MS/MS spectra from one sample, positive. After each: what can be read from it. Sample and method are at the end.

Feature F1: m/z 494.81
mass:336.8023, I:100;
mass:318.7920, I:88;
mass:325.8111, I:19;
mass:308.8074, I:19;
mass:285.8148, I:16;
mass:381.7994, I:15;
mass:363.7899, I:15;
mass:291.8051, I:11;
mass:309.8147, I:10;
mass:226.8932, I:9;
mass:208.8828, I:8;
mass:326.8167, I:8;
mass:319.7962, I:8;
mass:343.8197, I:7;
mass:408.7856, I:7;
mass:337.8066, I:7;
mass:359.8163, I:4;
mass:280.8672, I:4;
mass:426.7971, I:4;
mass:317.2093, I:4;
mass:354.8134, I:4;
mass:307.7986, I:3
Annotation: Likely inorganic or metal-containing ion. Retention time: 10.5 min.

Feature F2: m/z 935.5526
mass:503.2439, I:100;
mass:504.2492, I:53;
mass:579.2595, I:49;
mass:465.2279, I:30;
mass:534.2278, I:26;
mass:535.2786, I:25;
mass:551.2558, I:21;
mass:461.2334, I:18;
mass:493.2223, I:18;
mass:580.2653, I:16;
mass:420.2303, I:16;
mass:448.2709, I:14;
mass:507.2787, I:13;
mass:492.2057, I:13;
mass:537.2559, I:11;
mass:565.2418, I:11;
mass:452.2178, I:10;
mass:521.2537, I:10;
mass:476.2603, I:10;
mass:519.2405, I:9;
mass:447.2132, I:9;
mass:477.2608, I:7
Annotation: No formula scored well. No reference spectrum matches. Retention time: 10.5 min.

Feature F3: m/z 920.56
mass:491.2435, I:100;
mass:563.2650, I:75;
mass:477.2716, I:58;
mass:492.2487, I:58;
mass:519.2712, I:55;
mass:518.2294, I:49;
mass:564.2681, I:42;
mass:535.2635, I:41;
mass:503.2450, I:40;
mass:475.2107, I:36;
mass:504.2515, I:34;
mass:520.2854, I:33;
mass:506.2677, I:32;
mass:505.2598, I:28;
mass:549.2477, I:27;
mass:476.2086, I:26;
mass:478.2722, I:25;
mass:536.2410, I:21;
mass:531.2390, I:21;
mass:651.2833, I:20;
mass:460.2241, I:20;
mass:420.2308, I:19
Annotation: Ion formula probably C55H75N4O8+. What was isolated is the M+1 isotope of that ion. Retention time: 10.5 min.

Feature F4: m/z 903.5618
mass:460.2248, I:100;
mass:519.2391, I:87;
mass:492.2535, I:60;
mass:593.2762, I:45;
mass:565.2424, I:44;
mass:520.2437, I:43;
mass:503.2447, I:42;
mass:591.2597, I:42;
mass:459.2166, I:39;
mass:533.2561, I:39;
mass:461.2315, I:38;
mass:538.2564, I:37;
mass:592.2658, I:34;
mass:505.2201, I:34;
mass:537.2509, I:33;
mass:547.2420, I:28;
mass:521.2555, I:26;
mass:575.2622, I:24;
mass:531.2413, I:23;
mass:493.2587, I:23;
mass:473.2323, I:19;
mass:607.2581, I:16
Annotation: No formula scored well. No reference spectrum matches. Retention time: 10.5 min.

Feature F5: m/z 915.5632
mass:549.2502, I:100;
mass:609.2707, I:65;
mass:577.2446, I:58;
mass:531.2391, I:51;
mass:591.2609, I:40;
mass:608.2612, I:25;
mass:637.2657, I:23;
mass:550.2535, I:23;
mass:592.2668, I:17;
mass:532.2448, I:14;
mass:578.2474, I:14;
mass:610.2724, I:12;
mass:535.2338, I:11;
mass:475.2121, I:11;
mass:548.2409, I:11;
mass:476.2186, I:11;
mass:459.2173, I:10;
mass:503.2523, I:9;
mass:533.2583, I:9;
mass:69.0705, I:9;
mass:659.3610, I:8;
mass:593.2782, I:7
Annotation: By mass alone: 69.0705 C5H9+. No formula scored well. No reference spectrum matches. Retention time: 10.5 min.

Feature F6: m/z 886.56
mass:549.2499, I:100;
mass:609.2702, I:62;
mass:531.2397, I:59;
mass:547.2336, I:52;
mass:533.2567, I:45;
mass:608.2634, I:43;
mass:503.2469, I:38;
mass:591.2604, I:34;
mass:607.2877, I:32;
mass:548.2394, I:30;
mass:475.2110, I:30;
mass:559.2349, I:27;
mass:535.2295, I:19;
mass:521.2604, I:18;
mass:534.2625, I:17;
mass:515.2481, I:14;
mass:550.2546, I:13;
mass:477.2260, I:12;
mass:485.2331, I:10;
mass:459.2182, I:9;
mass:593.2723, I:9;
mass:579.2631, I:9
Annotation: Ion formula probably C55H73N4O6+. What was isolated is the M+1 isotope of that ion. Retention time: 10.5 min.

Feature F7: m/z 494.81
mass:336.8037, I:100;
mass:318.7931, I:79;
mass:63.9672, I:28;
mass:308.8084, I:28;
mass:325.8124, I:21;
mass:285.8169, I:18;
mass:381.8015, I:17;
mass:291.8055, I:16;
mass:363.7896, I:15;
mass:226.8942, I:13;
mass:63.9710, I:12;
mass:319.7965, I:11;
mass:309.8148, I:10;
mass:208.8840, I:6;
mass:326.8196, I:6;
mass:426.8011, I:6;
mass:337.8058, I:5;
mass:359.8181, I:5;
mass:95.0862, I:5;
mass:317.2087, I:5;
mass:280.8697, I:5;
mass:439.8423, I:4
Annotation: Likely inorganic or metal-containing ion. Retention time: 10.5 min.

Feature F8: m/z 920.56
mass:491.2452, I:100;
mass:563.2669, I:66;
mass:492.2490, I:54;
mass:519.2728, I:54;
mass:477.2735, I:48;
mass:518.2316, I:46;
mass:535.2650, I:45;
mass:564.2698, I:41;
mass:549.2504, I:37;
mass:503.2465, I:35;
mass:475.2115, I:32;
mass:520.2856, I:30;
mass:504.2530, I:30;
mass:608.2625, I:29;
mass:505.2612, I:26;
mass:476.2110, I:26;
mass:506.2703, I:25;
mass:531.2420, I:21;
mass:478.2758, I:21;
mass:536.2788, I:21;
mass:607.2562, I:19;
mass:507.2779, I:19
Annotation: C55H75N4O8+; most likely C55H74N4O8 as [M+H]+. No structure assigned. What was isolated is the M+1 isotope of that ion. Retention time: 10.5 min.

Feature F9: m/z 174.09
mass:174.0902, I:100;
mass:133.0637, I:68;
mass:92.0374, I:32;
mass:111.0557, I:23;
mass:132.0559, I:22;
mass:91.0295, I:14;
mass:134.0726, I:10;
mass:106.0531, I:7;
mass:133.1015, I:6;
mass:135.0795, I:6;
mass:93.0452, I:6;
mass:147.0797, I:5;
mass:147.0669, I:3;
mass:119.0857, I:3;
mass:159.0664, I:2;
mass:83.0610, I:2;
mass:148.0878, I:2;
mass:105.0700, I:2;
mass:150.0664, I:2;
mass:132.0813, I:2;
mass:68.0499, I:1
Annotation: By mass alone: 132.0559 C7H6N3+. No formula scored well. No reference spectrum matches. Retention time: 10.5 min.

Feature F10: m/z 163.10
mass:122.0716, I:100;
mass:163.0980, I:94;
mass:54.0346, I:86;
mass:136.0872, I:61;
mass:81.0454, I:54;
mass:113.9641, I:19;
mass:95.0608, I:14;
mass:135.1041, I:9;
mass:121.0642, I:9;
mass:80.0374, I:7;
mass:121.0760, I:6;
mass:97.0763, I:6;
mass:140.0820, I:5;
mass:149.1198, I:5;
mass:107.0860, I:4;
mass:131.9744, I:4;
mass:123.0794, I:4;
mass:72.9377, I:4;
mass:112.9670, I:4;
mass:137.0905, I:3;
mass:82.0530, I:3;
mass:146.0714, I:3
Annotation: By mass alone: 136.0872 C7H10N3+, 122.0716 C6H8N3+, 95.0608 C5H7N2+, 81.0454 C4H5N2+. No formula scored well. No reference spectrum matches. Retention time: 10.6 min.

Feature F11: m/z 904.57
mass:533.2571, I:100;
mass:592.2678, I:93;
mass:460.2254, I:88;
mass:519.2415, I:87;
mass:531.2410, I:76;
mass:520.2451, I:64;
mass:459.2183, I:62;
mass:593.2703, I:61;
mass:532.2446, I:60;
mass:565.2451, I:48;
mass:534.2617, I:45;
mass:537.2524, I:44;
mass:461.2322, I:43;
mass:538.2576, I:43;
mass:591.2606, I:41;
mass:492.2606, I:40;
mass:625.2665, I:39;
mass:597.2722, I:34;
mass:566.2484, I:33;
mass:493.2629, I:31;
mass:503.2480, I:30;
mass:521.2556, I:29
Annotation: C55H75N4O7+; most likely C55H74N4O7 as [M+H]+. No structure assigned. What was isolated is the M+1 isotope of that ion. Retention time: 10.6 min.

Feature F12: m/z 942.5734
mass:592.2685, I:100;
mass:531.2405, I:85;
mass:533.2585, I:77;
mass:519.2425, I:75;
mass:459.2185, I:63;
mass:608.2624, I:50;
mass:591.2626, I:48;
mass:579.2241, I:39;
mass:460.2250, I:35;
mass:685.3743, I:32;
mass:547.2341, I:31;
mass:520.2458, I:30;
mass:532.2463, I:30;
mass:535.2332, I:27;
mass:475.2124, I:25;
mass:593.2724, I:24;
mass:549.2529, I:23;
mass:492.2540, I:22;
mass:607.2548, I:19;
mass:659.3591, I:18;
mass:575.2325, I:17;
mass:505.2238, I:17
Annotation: No formula scored well. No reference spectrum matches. Retention time: 10.6 min.

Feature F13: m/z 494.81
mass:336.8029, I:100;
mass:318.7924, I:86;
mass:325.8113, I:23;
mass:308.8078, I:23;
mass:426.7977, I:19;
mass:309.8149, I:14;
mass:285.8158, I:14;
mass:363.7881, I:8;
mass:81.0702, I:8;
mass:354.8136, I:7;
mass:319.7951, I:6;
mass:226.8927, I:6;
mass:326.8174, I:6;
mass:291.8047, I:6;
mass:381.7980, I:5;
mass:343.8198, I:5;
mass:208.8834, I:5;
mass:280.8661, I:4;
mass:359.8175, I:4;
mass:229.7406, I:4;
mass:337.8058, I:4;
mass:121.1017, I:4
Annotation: Likely inorganic or metal-containing ion. Retention time: 10.6 min.

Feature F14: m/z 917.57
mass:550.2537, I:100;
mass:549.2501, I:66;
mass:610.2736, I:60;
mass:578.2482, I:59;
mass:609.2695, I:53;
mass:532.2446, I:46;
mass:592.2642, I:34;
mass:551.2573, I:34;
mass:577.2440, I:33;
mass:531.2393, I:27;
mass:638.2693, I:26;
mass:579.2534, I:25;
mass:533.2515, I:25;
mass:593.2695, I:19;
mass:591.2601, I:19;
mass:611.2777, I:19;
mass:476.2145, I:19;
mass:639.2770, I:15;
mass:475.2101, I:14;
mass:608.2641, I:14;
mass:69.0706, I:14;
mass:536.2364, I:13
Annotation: By mass alone: 69.0706 C5H9+. No formula scored well. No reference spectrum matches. Retention time: 10.6 min.

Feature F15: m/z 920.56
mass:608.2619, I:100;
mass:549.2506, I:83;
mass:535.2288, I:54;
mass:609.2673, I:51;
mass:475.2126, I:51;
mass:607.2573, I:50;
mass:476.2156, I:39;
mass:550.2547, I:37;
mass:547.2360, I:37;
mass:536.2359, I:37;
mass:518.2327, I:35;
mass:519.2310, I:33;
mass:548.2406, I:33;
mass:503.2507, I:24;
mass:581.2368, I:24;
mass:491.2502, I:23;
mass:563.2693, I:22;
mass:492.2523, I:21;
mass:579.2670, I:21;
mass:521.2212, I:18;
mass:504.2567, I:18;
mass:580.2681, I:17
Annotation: C55H75N4O8+; most likely C55H74N4O8 as [M+H]+. No structure assigned. What was isolated is the M+1 isotope of that ion. Retention time: 10.6 min.

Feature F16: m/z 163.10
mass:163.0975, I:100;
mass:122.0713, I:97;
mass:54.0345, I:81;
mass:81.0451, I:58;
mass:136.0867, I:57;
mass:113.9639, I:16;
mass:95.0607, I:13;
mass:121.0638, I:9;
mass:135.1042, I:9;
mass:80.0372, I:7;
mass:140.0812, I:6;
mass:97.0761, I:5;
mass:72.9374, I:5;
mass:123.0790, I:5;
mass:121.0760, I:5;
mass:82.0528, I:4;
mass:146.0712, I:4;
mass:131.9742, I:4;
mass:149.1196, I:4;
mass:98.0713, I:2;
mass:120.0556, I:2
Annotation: By mass alone: 95.0607 C5H7N2+, 81.0451 C4H5N2+, 54.0345 C3H4N+. No formula scored well. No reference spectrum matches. Retention time: 10.6 min.

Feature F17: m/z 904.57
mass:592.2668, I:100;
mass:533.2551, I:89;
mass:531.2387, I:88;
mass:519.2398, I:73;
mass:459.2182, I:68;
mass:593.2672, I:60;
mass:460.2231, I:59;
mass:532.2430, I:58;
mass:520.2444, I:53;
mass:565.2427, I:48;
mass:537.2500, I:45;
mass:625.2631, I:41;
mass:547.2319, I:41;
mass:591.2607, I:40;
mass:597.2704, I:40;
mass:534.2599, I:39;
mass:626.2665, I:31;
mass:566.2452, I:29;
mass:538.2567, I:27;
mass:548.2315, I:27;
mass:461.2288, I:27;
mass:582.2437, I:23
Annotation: C55H75N4O7+; most likely C55H74N4O7 as [M+H]+. No structure assigned. What was isolated is the M+1 isotope of that ion. Retention time: 10.6 min.

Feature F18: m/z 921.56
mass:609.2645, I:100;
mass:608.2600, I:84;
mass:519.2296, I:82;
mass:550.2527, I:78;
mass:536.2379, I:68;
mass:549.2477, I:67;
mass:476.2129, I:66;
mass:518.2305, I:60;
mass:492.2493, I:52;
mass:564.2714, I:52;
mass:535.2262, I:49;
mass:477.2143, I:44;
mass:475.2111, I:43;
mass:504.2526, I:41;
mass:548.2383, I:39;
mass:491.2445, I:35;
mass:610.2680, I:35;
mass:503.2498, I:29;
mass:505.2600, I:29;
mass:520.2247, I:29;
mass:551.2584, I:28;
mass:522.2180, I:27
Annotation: Ion formula probably C55H75N4O8+. What was isolated is the M+2 isotope of that ion. Retention time: 10.6 min.

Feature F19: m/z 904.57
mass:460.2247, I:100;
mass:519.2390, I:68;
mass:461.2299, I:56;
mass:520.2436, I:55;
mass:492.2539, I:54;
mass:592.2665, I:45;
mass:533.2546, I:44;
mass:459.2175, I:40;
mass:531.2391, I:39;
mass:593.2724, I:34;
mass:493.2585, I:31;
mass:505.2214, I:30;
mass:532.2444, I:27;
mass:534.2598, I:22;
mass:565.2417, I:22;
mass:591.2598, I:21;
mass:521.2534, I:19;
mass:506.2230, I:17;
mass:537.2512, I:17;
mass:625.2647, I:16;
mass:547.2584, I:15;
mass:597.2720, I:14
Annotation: C55H75N4O7+; most likely C55H74N4O7 as [M+H]+. No structure assigned. Class: Tetrapyrroles and derivatives. What was isolated is the M+1 isotope of that ion. Retention time: 10.7 min.

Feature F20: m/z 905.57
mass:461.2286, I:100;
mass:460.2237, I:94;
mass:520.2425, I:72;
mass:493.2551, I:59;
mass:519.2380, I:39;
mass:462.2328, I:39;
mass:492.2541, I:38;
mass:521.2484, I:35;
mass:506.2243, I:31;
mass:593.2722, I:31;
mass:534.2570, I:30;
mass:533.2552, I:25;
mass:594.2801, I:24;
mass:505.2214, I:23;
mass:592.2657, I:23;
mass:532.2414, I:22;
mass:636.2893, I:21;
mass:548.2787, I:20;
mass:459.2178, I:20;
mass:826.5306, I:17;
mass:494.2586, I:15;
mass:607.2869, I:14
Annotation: C55H75N4O7+; most likely C55H74N4O7 as [M+H]+. No structure assigned. What was isolated is the M+2 isotope of that ion. Retention time: 10.7 min.

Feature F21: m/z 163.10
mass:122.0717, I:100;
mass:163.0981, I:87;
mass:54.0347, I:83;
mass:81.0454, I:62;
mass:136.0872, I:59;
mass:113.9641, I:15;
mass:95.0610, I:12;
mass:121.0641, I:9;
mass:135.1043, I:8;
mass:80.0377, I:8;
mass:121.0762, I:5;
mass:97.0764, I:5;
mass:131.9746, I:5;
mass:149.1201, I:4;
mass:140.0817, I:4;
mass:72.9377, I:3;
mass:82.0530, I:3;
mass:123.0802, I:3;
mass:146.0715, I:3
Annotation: By mass alone: 136.0872 C7H10N3+, 122.0717 C6H8N3+, 95.0610 C5H7N2+, 81.0454 C4H5N2+. No formula scored well. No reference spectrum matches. Retention time: 10.7 min.

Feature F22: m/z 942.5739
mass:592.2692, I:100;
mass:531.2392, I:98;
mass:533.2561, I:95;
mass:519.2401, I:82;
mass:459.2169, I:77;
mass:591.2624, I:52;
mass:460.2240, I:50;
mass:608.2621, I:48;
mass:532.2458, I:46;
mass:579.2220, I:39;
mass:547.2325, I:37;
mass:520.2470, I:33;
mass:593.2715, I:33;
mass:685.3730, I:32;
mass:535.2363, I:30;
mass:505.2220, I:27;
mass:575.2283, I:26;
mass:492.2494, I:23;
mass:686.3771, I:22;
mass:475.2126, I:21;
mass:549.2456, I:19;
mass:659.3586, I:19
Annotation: No formula scored well. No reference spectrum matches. Retention time: 10.7 min.

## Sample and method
Organism: Euphorbiaceae
MS platform: Q-Exactive Plus
Preparation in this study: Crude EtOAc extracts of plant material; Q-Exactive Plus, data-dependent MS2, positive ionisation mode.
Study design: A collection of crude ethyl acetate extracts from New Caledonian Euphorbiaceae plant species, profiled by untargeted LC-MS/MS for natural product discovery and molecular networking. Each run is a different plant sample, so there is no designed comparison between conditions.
Extract: ethyl acetate
Method: Q-Exactive Plus, ddMS2, positive mode
Material: plant crude extract
Setting: New Caledonia
Project: New Caledonian Euphorbiaceae part1
MassIVE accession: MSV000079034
